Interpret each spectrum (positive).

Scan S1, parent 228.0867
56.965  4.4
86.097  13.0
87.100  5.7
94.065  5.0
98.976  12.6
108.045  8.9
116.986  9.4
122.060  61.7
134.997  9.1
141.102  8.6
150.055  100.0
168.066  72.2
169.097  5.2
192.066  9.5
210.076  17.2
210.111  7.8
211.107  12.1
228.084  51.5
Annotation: Neutral losses: H2O to 210.076, C2H4O2 to 168.066. Candidate ion formulas, none certain: C10H14NO5+ 0.91. Top candidate: [M+H]+ of C10H13NO5. Under C10H14NO5+: peaks explained: 210.076 C10H12NO4+, 192.066 C10H10NO3+, 168.066 C8H10NO3+, 150.055 C8H8NO2+, 122.060 C7H8NO+, 108.045 C6H6NO+, 94.065 C6H8N+. RT 0.3 min.

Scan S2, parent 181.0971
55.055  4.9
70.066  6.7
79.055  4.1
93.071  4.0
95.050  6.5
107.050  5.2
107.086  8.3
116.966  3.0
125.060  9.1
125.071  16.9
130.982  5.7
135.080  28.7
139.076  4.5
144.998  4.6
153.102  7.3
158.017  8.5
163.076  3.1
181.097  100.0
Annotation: The ion is C9H13N2O2+. Confidence 0.93. RT 0.4 min.
Peak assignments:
- m/z 181.097 precursor
- m/z 153.102 C8H13N2O+ loss of CO
- m/z 139.076 C8H11O2+ loss of CH2N2
- m/z 125.071 C6H9N2O+ loss of C3H4O
- m/z 125.060 C7H9O2+ loss of C2H4N2
- m/z 107.086 C8H11+ loss of CH2N2O2
- m/z 107.050 C7H7O+ loss of C2H6N2O
- m/z 95.050 C6H7O+ loss of C3H6N2O
- m/z 93.071 C7H9+ loss of C2H4N2O2
- m/z 79.055 C6H7+
- m/z 70.066 C4H8N+
- m/z 55.055 C4H7+

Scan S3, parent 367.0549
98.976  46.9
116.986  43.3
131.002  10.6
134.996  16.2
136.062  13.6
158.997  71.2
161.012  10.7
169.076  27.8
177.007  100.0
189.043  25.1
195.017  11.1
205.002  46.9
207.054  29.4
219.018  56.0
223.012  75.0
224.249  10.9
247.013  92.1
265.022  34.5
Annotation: Reads as metal adduct ion. Confidence 0.51. RT 0.3 min.

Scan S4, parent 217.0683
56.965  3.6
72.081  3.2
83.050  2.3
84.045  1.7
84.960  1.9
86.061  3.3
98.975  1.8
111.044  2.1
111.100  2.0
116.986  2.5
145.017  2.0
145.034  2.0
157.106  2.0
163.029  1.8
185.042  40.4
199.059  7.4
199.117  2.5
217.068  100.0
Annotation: Ion C7H14NaO6+, likely [M+Na]+ of C7H14O6; structure open. A better scan would help confirm this. Confidence 0.90. RT 0.3 min.
Candidates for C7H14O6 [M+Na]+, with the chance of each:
- 0.09 Methyl beta-galactoside, COC1OC(CO)C(O)C(O)C1O
- 0.05 methyl alpha-fructofuranoside, COC1(CO)OC(CO)C(O)C1O
- 0.04 3-O-Methyl-Beta-Glucopyranose, COC1C(O)C(O)OC(CO)C1O
- 0.04 Methyl alpha-glucofuranoside, COC1OC(C(O)CO)C(O)C1O
- 0.03 3,5-bis(hydroxymethyl)-2-methoxyoxolane-3,4-diol, COC1OC(CO)C(O)C1(O)CO
- 0.75 none of these
Peak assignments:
- m/z 217.068 precursor
- m/z 199.059 C7H12NaO5+ loss of H2O
- m/z 185.042 C6H10NaO5+ loss of CH4O
- m/z 111.044 C6H7O2+
- m/z 83.050 C5H7O+

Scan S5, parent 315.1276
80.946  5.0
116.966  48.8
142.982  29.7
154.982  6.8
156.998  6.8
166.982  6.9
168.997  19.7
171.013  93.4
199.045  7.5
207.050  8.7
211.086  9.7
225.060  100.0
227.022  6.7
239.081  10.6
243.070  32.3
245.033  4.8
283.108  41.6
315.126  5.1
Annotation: Tentatively Glutamine, NC(=O)CCC(N)C(=O)O (C5H10N2O3, [2M+Na]+). Another ion of the same compound would help confirm this. Confidence 0.51. RT 0.4 min.
Peak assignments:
- m/z 315.126 precursor
- m/z 243.070 C6H12N4NaO5+ loss of C4H8O
- m/z 225.060 C6H10N4NaO4+ loss of C4H10O2
- m/z 199.045 C4H8N4NaO4+

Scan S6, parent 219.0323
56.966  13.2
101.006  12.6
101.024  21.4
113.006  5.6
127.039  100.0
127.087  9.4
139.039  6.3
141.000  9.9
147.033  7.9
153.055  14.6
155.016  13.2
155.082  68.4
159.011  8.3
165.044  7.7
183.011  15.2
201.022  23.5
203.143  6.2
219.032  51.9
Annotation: Tentative composition C8H11O5S+. Confidence 0.82. RT 0.4 min.
Peak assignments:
- m/z 219.032 precursor
- m/z 201.022 C8H9O4S+ loss of H2O
- m/z 183.011 C8H7O3S+ loss of 2 H2O
- m/z 159.011 C6H7O3S+ loss of C2H4O2
- m/z 155.016 C7H7O2S+ loss of CH2O2 + H2O
- m/z 153.055 C8H9O3+ loss of H2O2S
- m/z 141.000 C6H5O2S+ loss of C2H6O3
- m/z 139.039 C7H7O3+ loss of CH4O2S
- m/z 127.039 C6H7O3+ loss of C2H4O2S
- m/z 113.006 C5H5OS+
- m/z 101.024 C4H5O3+
- m/z 101.006 C4H5OS+

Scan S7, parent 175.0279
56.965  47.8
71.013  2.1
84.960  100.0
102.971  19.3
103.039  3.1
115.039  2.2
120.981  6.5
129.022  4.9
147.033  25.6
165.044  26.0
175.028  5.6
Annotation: Probably not a sample metabolite as such: calcium adduct ion, CaC5H11O4+. Confidence 0.69. RT 0.3 min.

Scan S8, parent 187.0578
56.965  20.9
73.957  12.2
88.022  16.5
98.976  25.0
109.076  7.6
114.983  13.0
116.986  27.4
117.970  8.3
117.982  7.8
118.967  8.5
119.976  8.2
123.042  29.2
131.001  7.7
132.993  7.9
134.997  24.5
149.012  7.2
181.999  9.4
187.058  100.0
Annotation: Neutral losses: CH2O2 + H2O to 123.042. RT 0.3 min.

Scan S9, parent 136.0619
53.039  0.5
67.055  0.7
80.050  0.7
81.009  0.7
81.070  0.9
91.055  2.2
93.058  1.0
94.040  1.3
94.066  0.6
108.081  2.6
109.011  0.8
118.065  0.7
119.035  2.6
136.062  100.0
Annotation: The ion is C5H6N5+. RT 0.4 min.

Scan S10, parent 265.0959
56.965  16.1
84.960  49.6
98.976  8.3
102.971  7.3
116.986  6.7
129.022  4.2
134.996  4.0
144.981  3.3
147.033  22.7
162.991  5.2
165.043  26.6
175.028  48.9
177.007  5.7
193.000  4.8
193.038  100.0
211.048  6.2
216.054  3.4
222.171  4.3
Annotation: Probably not a sample metabolite as such: calcium adduct ion, CaC9H21O6+. Confidence 0.94. RT 0.3 min.

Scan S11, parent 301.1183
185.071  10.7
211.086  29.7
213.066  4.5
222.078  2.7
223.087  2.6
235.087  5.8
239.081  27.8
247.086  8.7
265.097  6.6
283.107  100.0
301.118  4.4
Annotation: Tentatively 3,4,5-trihydroxy-1-(9H-pyrido[3,4-b]indol-1-yl)pentan-1-one, O=C(CC(O)C(O)CO)c1nccc2c1[nH]c1ccccc12 (C16H16N2O4, [M+H]+). Likely class: Harmala alkaloids. Confidence 0.64. RT 0.3 min.
Candidates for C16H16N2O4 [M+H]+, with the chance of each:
- 0.64 3,4,5-trihydroxy-1-(9H-pyrido[3,4-b]indol-1-yl)pentan-1-one, O=C(CC(O)C(O)CO)c1nccc2c1[nH]c1ccccc12
- 0.03 3,4,5-trihydroxy-2-(9H-pyrido[3,4-b]indol-1-yl)pentanal, O=CC(c1nccc2c1[nH]c1ccccc12)C(O)C(O)CO
- 0.33 none of these
Peak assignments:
- m/z 301.118 precursor
- m/z 283.107 C16H15N2O3+ loss of H2O
- m/z 265.097 C16H13N2O2+ loss of 2 H2O
- m/z 247.086 C16H11N2O+ loss of 3 H2O
- m/z 239.081 C14H11N2O2+ loss of C2H6O2
- m/z 235.087 C15H11N2O+ loss of CH6O3
- m/z 213.066 C12H9N2O2+ loss of C4H8O2
- m/z 211.086 C13H11N2O+ loss of C3H6O3
- m/z 185.071 C11H9N2O+

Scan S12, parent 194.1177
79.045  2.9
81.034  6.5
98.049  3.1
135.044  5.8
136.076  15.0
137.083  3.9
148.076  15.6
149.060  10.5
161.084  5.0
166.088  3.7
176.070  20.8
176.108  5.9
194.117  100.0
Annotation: The ion is C11H16NO2+. Confidence 0.99. RT 0.4 min.
Candidates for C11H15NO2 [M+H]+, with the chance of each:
- 0.46 CC(=O)CC(C)Nc1ccc(O)cc1
- 0.54 none of these
Peak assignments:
- m/z 194.117 precursor
- m/z 176.108 C11H14NO+ loss of H2O
- m/z 161.084 C10H11NO+•
- m/z 149.060 C9H9O2+ loss of C2H7N
- m/z 148.076 C9H10NO+ loss of C2H6O
- m/z 137.083 C8H11NO+•
- m/z 136.076 C8H10NO+ loss of C3H6O
- m/z 135.044 C8H7O2+ loss of C3H9N
- m/z 81.034 C5H5O+

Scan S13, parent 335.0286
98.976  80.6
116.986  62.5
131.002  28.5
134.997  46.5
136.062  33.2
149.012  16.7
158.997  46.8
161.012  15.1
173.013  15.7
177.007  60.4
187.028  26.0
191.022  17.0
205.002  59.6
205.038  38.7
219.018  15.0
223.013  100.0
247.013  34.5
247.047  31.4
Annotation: Probably not a sample metabolite as such: calcium adduct ion, CaC11H14NO7Na+. Confidence 0.67. RT 0.3 min.

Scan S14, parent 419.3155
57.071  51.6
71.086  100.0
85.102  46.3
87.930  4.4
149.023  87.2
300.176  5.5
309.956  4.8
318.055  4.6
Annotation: Ion C26H43O4+, likely [M+H]+ of C26H42O4; structure open. Confidence 0.98. RT 0.4 min.
Candidates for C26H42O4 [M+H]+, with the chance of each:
- 0.30 Diisononyl phthalate, CC(C)CCCCCCOC(=O)c1ccccc1C(=O)OCCCCCCC(C)C
- 0.05 Bis(3,5,5-trimethylhexyl) phthalate, CC(CCOC(=O)c1ccccc1C(=O)OCCC(C)CC(C)(C)C)CC(C)(C)C
- 0.03 bis(2,4-dimethylheptyl) benzene-1,2-dicarboxylate, CCCC(C)CC(C)COC(=O)c1ccccc1C(=O)OCC(C)CC(C)CCC
- 0.62 none of these
Peak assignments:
- m/z 149.023 C8H5O3+
- m/z 85.102 C6H13+
- m/z 71.086 C5H11+
- m/z 57.071 C4H9+

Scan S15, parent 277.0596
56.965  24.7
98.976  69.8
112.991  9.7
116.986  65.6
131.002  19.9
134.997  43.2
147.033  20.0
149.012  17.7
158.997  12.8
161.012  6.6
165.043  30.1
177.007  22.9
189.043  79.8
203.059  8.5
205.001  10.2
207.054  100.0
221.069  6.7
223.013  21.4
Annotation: Probably not a sample metabolite as such: calcium adduct ion, CaC9H17O7+. Confidence 0.93. RT 0.3 min.

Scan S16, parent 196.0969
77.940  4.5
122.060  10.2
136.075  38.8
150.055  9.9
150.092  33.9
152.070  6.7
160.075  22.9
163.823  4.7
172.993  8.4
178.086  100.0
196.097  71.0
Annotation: Ion C10H14NO3+, likely [M+H]+ of C10H13NO3; structure open. Confidence 0.73. RT 0.4 min.
Peak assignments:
- m/z 196.097 precursor
- m/z 178.086 C10H12NO2+ loss of H2O
- m/z 160.075 C10H10NO+ loss of 2 H2O
- m/z 152.070 C8H10NO2+ loss of C2H4O
- m/z 150.092 C9H12NO+ loss of CH2O2
- m/z 150.055 C8H8NO2+ loss of C2H6O
- m/z 136.075 C8H10NO+ loss of C2H4O2
- m/z 122.060 C7H8NO+ loss of C3H6O2

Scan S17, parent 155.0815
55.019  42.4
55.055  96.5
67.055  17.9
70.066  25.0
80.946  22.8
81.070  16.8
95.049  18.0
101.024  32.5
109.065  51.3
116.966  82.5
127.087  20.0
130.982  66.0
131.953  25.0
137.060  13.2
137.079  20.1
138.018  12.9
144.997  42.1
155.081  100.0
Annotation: Ion C7H11N2O2+, likely [M+H]+ of C7H10N2O2; structure open. RT 0.4 min.

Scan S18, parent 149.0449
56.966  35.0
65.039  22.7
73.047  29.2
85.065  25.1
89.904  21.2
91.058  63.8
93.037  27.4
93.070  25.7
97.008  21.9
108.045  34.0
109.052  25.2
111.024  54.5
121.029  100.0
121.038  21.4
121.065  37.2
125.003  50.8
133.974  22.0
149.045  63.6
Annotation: Not annotated. RT 0.3 min.

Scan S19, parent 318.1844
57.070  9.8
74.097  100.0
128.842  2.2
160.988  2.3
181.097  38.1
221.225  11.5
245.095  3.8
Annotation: Candidate ion formulas, none certain: C14H28N3O3S+ 0.73. Top candidate: [M+H]+ of C14H27N3O3S. Under C14H28N3O3S+: assigned ions: 181.097 C9H13N2O2+, 74.097 C4H12N+, 57.070 C4H9+. RT 0.4 min.

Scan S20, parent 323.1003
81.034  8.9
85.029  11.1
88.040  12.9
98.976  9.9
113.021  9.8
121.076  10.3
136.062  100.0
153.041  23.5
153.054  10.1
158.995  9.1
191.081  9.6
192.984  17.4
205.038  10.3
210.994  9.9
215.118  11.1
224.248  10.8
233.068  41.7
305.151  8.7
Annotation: Tentative composition C16H16N2NaO4+. Confidence 0.57. RT 0.3 min.
Candidates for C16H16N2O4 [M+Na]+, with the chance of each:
- 0.14 3,4,5-trihydroxy-1-(9H-pyrido[3,4-b]indol-1-yl)pentan-1-one, O=C(CC(O)C(O)CO)c1nccc2c1[nH]c1ccccc12
- 0.86 none of these
Peak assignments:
- m/z 233.068 C13H10N2NaO+ loss of C3H6O3
- m/z 215.118 C13H15N2O+
- m/z 205.038 C11H6N2NaO+
- m/z 191.081 C10H11N2O2+
- m/z 153.054 C8H9O3+
- m/z 121.076 C7H9N2+
- m/z 113.021 C3H6NaO3+
- m/z 88.040 C3H6NO2+
- m/z 85.029 C4H5O2+
- m/z 81.034 C5H5O+

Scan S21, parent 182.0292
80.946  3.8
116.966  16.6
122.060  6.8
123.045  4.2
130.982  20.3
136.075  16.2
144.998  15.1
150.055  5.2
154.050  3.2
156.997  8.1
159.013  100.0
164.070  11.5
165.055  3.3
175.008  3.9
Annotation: Reads as inorganic or metal-containing ion. A better scan would help confirm this. Confidence 0.78. RT 0.4 min.

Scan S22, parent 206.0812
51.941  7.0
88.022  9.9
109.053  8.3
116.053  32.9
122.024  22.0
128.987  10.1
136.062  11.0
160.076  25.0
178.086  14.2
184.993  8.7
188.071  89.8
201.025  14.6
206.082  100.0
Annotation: Ion C11H12NO3+, likely [M+H]+ of C11H11NO3; structure open. Confidence 0.74. RT 0.4 min.
Candidates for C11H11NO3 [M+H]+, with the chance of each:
- 0.08 3-(2-oxopyrrolidin-1-yl)benzoic acid, O=C(O)c1cccc(N2CCCC2=O)c1
- 0.04 5-hydroxy-6-(hydroxymethyl)-2-methylisoquinolin-1-one, Cn1ccc2c(O)c(CO)ccc2c1=O
- 0.88 none of these
Peak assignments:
- m/z 206.082 precursor
- m/z 188.071 C11H10NO2+ loss of H2O
- m/z 178.086 C10H12NO2+ loss of CO
- m/z 160.076 C10H10NO+ loss of CH2O2
- m/z 122.024 C6H4NO2+ loss of C5H8O

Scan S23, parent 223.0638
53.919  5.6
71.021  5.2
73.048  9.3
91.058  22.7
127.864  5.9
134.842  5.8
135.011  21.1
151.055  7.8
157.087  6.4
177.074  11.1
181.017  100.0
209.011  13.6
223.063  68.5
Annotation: Neutral losses: C3H6 to 181.017. Fragments with one fitting formula: 157.087 C8H13O3+, 151.055 C12H7+. RT 0.3 min.

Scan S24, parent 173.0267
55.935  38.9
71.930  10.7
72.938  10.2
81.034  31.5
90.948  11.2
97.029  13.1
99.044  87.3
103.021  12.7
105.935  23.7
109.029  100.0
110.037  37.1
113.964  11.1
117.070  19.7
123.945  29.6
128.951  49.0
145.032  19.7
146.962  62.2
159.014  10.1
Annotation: Tentative composition C7H9O3S+. Confidence 0.60. RT 0.4 min.
Candidates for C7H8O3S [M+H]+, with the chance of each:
- 0.28 5-(methylsulfinylmethyl)furan-2-carbaldehyde, CS(=O)Cc1ccc(C=O)o1
- 0.72 none of these
Peak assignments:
- m/z 145.032 C6H9O2S+ loss of CO
- m/z 110.037 C6H6O2+•
- m/z 109.029 C6H5O2+ loss of CH4OS
- m/z 103.021 C4H7OS+ loss of C3H2O2
- m/z 99.044 C5H7O2+ loss of C2H2OS
- m/z 97.029 C5H5O2+ loss of C2H4OS
- m/z 81.034 C5H5O+ loss of C2H4O2S

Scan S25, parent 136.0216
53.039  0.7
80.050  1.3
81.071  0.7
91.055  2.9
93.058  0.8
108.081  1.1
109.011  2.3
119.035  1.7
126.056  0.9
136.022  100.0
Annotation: Tentative composition C7H6NS+. RT 0.4 min.

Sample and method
The study covers: Botrytis cinerea, Bacillus subtilis
Mass spectrometer: Q Exactive HF
Preparation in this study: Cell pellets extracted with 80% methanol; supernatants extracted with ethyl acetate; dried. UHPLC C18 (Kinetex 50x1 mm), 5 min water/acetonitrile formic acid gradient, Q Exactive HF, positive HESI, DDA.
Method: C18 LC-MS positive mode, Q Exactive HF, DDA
Dataset: Botrytis-Bacillus - Interaction
